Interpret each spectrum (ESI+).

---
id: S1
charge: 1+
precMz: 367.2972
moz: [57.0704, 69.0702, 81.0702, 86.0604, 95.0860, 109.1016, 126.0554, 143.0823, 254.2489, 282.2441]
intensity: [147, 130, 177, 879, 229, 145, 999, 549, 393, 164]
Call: Small ions: 126.0554 C6H8NO2+, 109.1016 C8H13+, 95.0860 C7H11+, 86.0604 C4H8NO+, 81.0702 C6H9+, 69.0702 C5H9+, 57.0704 C4H9+. Tentative formulas, best first: C21H39N2O3+, score 0.17. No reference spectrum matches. Retention time: 433 s.

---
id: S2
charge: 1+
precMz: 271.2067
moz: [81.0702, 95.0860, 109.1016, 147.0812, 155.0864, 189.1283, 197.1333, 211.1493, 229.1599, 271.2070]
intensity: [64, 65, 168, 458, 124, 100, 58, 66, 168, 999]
ann: ["C6H9+", "C7H11+", "C8H13+", "C10H11O+", "C12H11+", "C13H17O+ (C6H10 lost)", "C15H17+ (C4H10O lost)", null, null, "C19H27O+ precursor"]
Call: Likely formula C19H26O ([M+H]+, ion C19H27O+). Retention time: 433 s.
Candidates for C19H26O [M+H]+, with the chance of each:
- CC(C)c1ccc2c(c1)C(=O)CC1C(C)CCCC21C (in silico) (18%)
- 1,1,4a-trimethyl-7-propan-2-yl-3,4-dihydro-2H-fluoren-9-ol, CC(C)c1ccc2c(c1)C(O)=C1C(C)(C)CCCC12C (5%)
- none of these (77%)

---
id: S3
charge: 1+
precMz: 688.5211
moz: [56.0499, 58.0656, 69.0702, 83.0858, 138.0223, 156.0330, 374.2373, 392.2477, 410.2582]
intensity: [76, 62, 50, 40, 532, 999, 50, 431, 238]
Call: Small ions: 69.0702 C5H9+, 58.0656 C3H8N+, 56.0499 C3H6N+. No formula scored well. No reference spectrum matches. Retention time: 455 s.

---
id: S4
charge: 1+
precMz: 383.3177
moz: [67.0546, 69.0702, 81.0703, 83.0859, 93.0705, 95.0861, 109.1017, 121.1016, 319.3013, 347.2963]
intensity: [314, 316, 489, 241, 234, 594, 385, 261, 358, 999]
ann: ["C5H7+", "C5H9+", "C6H9+", "C6H11+", "C7H9+", "C7H11+", "C8H13+", "C9H13+", null, null]
Call: Ion formula C23H43O4+; adduct and structure open. Retention time: 459 s.
Candidates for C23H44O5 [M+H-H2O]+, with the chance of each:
- 12-hydroxytricosanedioic acid, O=C(O)CCCCCCCCCCC(O)CCCCCCCCCCC(=O)O (4%)
- none of these (96%)

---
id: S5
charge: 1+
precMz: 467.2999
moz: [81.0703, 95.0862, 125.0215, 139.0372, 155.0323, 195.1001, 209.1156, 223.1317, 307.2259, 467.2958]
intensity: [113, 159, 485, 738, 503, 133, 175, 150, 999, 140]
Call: Ion formula probably C26H43O7+. Retention time: 463 s.

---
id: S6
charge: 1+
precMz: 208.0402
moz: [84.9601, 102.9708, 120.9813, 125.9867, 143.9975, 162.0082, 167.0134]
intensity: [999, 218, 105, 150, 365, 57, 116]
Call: Likely calcium adduct ion: CaC7H10N3O2+. Retention time: 464 s.

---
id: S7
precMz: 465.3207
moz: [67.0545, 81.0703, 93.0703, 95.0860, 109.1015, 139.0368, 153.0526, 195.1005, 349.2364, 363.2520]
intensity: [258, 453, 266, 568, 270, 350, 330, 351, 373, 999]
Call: Small ions: 109.1015 C8H13+, 95.0860 C7H11+, 93.0703 C7H9+, 81.0703 C6H9+, 67.0545 C5H7+. No formula scored well. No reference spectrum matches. Retention time: 464 s.

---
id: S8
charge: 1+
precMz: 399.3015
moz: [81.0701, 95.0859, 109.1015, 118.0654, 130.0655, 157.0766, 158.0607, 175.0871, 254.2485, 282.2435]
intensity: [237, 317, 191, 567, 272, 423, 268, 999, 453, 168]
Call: Tentative formulas, best first: C25H39N2O2+, score 0.83. The first would be C25H38N2O2 as [M+H]+. Under C25H39N2O2+: main product ions: 282.2435 C17H32NO2+, 254.2485 C16H32NO+, 175.0871 C10H11N2O+, 158.0607 C10H8NO+, 157.0766 C10H9N2+, 130.0655 C9H8N+, 118.0654 C8H8N+, 109.1015 C8H13+, 95.0859 C7H11+, 81.0701 C6H9+. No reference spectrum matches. Retention time: 470 s.

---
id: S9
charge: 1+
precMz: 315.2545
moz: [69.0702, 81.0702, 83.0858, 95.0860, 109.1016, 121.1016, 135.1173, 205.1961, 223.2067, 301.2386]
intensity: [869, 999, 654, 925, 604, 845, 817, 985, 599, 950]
ann: ["C5H9+", "C6H9+", "C6H11+", "C7H11+", "C8H13+", "C9H13+", "C10H15+", null, "C15H27O+ (C3H8O3 lost)", "C17H33O4+ (CH2 lost)"]
Call: Likely formula C18H34O4 ([M+H]+, ion C18H35O4+). Retention time: 472 s.

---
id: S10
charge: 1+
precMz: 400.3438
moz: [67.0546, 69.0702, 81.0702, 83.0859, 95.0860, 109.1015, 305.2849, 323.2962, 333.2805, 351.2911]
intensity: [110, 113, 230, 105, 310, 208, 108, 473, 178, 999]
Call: Likely formula C23H42O4 ([M+NH4]+, ion C23H46NO4+). Retention time: 484 s.

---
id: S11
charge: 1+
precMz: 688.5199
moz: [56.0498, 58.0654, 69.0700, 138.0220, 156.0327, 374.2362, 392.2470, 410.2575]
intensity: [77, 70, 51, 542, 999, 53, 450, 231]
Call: Small ions: 69.0700 C5H9+, 58.0654 C3H8N+, 56.0498 C3H6N+. No formula scored well. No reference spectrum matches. Retention time: 507 s.

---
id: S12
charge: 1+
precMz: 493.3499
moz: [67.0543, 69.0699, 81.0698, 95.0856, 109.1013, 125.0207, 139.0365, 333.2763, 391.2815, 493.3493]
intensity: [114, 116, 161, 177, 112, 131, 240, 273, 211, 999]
ann: ["C5H7+", "C5H9+", "C6H9+", "C7H11+", "C8H13+", "C4H6NaO3+", "C5H8NaO3+", "C20H38NaO2+", "C22H40NaO4+", "C27H50NaO6+ precursor"]
Call: Likely formula C27H50O6 ([M+Na]+, ion C27H50NaO6+). Retention time: 518 s.

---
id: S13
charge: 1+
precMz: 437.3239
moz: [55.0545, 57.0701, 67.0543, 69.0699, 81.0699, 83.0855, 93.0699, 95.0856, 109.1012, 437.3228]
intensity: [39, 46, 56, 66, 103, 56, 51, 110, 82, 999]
ann: ["C4H7+", "C4H9+", "C5H7+", "C5H9+", "C6H9+", "C6H11+", "C7H9+", "C7H11+", "C8H13+", "C24H46NaO5+ precursor"]
Call: Ion formula probably C24H46NaO5+. This ion alone may not settle the call. Retention time: 519 s.

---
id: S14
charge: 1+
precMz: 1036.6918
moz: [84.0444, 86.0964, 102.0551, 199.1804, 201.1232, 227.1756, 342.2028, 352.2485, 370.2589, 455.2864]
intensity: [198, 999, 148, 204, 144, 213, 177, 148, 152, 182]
ann: ["C4H6NO+", "C5H12N+", "C4H8NO2+", "C11H23N2O+", "C9H17N2O3+", "C12H23N2O2+", null, null, null, null]
Call: Likely formula C53H93N7O13 ([M+H]+, ion C53H94N7O13+). Retention time: 538 s.
Candidates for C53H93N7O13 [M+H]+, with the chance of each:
- Surfactin C, CC(C)CCCCCCCCCC1CC(O)=NC(CCC(=O)O)C(O)=NC(CC(C)C)C(O)=NC(CC(C)C)C(O)=NC(C(C)C)C(O)=NC(CC(=O)O)C(O)=NC(CC(C)C)C(O)=NC(CC(C)C)C(=O)O1 (30%)
- CCCCCCCCCCCCC1CC(=O)NC(CCC(=O)O)C(=O)NC(CC(C)C)C(=O)NC(CC(C)C)C(=O)NC(C(C)C)C(=O)NC(CC(=O)O)C(=O)NC(CC(C)C)C(=O)NC(CC(C)C)C(=O)O1 (15%)
- CC(C)CCCCCCCCCCC1OC(=O)C(CC(C)C)NC(=O)C(CC(C)C)NC(=O)C(CC(=O)O)NC(=O)C(C(C)C)NC(=O)C(CC(C)C)NC(=O)C(CC(C)C)NC(=O)C(CCC(=O)O)NC1=O (7%)
- CCC(C)CCCCCCCCC1CC(O)=NC(CCC(=O)O)C(O)=NC(CC(C)C)C(O)=NC(CC(C)C)C(O)=NC(C(C)C)C(O)=NC(CC(=O)O)C(O)=NC(CC(C)C)C(O)=NC(CC(C)C)C(=O)O1 (6%)
- CCC(C)CCCCCCCCC1CC(=O)NC(CCC(=O)O)C(=O)NC(CC(C)C)C(=O)NC(CC(C)C)C(=O)NC(C(C)C)C(=O)NC(CC(=O)O)C(=O)NC(CC(C)C)C(=O)NC(C(C)CC)C(=O)O1 (5%)
- none of these (37%)

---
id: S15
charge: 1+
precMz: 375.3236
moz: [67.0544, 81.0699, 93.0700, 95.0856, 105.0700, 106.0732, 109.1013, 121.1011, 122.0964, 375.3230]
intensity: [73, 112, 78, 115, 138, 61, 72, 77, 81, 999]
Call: Small ions: 122.0964 C8H12N+, 121.1011 C9H13+, 109.1013 C8H13+, 105.0700 C8H9+, 95.0856 C7H11+, 93.0700 C7H9+, 81.0699 C6H9+, 67.0544 C5H7+. Tentative formulas, best first: C23H44NaO2+, score 0.10. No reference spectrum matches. Retention time: 553 s.

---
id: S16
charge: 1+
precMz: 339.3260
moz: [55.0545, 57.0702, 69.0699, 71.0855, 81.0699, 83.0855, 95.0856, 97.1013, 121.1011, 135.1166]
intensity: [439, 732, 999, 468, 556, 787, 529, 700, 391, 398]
ann: ["C4H7+", "C4H9+", "C5H9+", "C5H11+", "C6H9+", "C6H11+", "C7H11+", "C7H13+", "C9H13+", "C10H15+"]
Call: Tentatively 8-hydroxydocosanoic acid, CCCCCCCCCCCCCCC(O)CCCCCCC(=O)O or a related isomer (C22H44O3, [M+H-H2O]+). Class: Fatty Acyls. Retention time: 569 s.

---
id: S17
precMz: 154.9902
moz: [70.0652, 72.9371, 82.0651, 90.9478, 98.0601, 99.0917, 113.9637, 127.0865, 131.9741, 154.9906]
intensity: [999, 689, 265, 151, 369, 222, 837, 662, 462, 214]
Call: Likely iron adduct ion: FeC4H7N2O+. Retention time: 571 s.

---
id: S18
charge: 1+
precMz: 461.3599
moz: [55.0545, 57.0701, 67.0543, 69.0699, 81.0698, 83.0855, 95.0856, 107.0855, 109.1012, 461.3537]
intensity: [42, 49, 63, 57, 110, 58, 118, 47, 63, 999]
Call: Small ions: 109.1012 C8H13+, 107.0855 C8H11+, 95.0856 C7H11+, 83.0855 C6H11+, 81.0698 C6H9+, 69.0699 C5H9+, 67.0543 C5H7+, 57.0701 C4H9+, 55.0545 C4H7+. Tentative formulas, best first: C24H49N2O6+, score 0.18; C27H50NaO4+, score 0.09. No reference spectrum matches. Retention time: 583 s.

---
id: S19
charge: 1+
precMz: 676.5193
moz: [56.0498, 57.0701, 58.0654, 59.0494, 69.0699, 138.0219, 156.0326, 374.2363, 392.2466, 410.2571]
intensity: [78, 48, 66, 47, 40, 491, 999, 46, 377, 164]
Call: Small ions: 58.0654 C3H8N+, 56.0498 C3H6N+. Tentative formulas, best first: C37H74NO7S+, score 0.08. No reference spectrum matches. Retention time: 598 s.

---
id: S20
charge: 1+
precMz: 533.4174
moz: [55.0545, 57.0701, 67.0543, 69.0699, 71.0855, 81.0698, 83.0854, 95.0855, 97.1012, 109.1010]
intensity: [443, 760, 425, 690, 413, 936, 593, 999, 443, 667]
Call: Small ions: 109.1010 C8H13+, 97.1012 C7H13+, 95.0855 C7H11+, 83.0854 C6H11+, 81.0698 C6H9+, 71.0855 C5H11+, 69.0699 C5H9+, 67.0543 C5H7+, 57.0701 C4H9+, 55.0545 C4H7+. Tentative formulas, best first: C28H57N2O7+, score 0.18. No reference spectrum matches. Retention time: 633 s.

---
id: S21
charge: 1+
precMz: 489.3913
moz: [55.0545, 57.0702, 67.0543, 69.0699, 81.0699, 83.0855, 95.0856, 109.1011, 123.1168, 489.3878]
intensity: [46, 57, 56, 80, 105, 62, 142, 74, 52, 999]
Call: Small ions: 123.1168 C9H15+, 109.1011 C8H13+, 95.0856 C7H11+, 83.0855 C6H11+, 81.0699 C6H9+, 69.0699 C5H9+, 67.0543 C5H7+, 57.0702 C4H9+, 55.0545 C4H7+. Tentative formulas, best first: C26H53N2O6+, score 0.17. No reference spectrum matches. Retention time: 636 s.

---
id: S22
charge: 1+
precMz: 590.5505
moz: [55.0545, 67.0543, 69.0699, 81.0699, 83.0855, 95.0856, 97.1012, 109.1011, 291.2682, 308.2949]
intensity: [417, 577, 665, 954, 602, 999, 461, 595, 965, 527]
ann: ["C4H7+", "C5H7+", "C5H9+", "C6H9+", "C6H11+", "C7H11+", "C7H13+", "C8H13+", "C20H35O+", "C20H38NO+"]
Call: Ion formula probably C38H72NO3+. Retention time: 661 s.

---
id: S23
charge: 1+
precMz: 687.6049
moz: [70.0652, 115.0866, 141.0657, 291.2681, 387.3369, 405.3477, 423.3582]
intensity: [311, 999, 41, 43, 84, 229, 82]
ann: ["C4H8N+", "C5H11N2O+", "C6H9N2O2+", "C20H35O+", "C25H43N2O+", "C25H45N2O2+", "C25H47N2O3+"]
Call: Ion formula probably C43H79N2O4+. Retention time: 663 s.

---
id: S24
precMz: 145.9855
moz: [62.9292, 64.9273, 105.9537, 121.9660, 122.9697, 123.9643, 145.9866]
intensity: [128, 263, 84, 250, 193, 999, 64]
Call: Likely inorganic or metal-containing ion. Retention time: 671 s.

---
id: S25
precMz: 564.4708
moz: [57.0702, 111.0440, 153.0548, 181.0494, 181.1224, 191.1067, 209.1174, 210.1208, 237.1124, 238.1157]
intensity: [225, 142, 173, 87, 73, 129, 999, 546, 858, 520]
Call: Small ions: 153.0548 C8H9O3+, 111.0440 C6H7O2+, 57.0702 C4H9+. No formula scored well. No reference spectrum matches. Retention time: 674 s.

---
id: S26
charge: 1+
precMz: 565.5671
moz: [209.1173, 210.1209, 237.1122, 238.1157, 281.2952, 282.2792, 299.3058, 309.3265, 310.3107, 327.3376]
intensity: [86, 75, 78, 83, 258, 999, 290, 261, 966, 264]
ann: [null, null, null, null, "C18H37N2+", "C18H36NO+", "C18H39N2O+", "C20H41N2+", "C20H40NO+", "C20H43N2O+"]
Call: [M+H]+ of C36H72N2O2; probably N-[2-(hexadecanoylamino)ethyl]octadecanamide, CCCCCCCCCCCCCCCCCC(=O)NCCNC(=O)CCCCCCCCCCCCCCC or a near isomer. Retention time: 675 s.
Candidates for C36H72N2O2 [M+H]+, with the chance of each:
- N-[2-(hexadecanoylamino)ethyl]octadecanamide, CCCCCCCCCCCCCCCCCC(=O)NCCNC(=O)CCCCCCCCCCCCCCC (72%)
- none of these (28%)

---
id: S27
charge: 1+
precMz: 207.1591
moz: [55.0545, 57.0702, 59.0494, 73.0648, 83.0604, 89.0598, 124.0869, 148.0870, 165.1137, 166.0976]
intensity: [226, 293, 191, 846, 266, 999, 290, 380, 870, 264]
ann: ["C4H7+", "C4H9+", "C3H7O+", "C4H9O+", null, "C4H9O2+", null, null, null, null]
Call: [M+H]+ of C10H22O4, probably Triethylene glycol monobutyl ether, CCCCOCCOCCOCCO. Retention time: 677 s.
Candidates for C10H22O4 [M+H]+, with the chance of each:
- Triethylene glycol monobutyl ether, CCCCOCCOCCOCCO (71%)
- none of these (29%)

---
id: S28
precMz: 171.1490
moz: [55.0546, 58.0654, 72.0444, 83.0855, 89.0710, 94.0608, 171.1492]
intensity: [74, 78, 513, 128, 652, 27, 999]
ann: ["C4H7+", "C3H8N+", "C3H6NO+ (C6H13N lost)", "C6H11+ (C3H8N2O lost)", "C3H9N2O+ (C6H10 lost)", null, "C9H19N2O+ precursor"]
Call: Likely formula C9H18N2O ([M+H]+, ion C9H19N2O+). Retention time: 680 s.
Candidates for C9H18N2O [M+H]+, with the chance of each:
- 3-Cyclohexyl-1,1-dimethylurea, CN(C)C(=O)NC1CCCCC1 (27%)
- none of these (73%)

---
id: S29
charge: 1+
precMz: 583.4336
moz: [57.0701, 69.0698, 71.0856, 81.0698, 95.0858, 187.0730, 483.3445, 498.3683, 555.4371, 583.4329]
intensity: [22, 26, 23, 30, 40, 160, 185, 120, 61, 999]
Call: Losses from the precursor: CO to 555.4371. Small ions: 95.0858 C7H11+, 81.0698 C6H9+, 71.0856 C5H11+, 69.0698 C5H9+, 57.0701 C4H9+. Tentative formulas, best first: C35H60NaO5+, score 0.09. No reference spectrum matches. Retention time: 681 s.

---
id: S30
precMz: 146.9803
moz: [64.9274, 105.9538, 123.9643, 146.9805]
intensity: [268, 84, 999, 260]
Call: Likely magnesium adduct ion: MgC2H4N2O2Cl+. Retention time: 685 s.

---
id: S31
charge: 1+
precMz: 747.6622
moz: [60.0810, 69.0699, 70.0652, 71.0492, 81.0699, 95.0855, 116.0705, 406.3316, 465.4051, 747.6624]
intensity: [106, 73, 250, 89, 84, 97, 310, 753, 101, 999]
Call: Small ions: 116.0705 C5H10NO2+, 95.0855 C7H11+, 81.0699 C6H9+, 71.0492 C4H7O+, 70.0652 C4H8N+, 69.0699 C5H9+, 60.0810 C3H10N+. Tentative formulas, best first: C46H87N2O5+, score 0.28. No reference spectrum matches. Retention time: 687 s.

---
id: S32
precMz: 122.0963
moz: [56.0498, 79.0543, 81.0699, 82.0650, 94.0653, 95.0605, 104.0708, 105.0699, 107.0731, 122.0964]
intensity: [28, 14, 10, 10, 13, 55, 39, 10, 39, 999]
ann: ["C3H6N+ (C5H6 lost)", "C6H7+ (C2H5N lost)", "C6H9+ (C2H3N lost)", "C5H8N+ (C3H4 lost)", "C6H8N+ (C2H4 lost)", null, null, "C8H9+ (NH3 lost)", "C7H9N+•", "C8H12N+ precursor"]
Call: Likely formula C8H11N ([M+H]+, ion C8H12N+). Retention time: 695 s.
Candidates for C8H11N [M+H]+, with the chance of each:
- 2,4,6-Trimethylpyridine, Cc1cc(C)nc(C)c1 (19%)
- 5-Ethyl-2-methylpyridine, CCc1ccc(C)nc1 (4%)
- none of these (77%)

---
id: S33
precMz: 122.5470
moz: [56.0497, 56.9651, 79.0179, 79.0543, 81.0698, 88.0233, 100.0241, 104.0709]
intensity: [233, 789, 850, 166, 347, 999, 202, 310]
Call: No formula scored well. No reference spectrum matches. Retention time: 702 s.

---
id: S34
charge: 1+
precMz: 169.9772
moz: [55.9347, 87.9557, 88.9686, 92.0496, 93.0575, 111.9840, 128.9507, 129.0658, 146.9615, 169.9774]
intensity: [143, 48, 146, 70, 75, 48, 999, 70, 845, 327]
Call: Likely inorganic or metal-containing ion. Retention time: 707 s.

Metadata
Sample origin: Bacillus stratosphericus
Mass spectrometer: Q Exactive Plus
Preparation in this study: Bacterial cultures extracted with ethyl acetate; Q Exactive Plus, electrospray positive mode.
Sample: extract: ethyl acetate; material: bacterial culture extract from marine coral isolate; method: Q Exactive Plus, positive ESI
Study: 18 Bacterial Strains 03092020
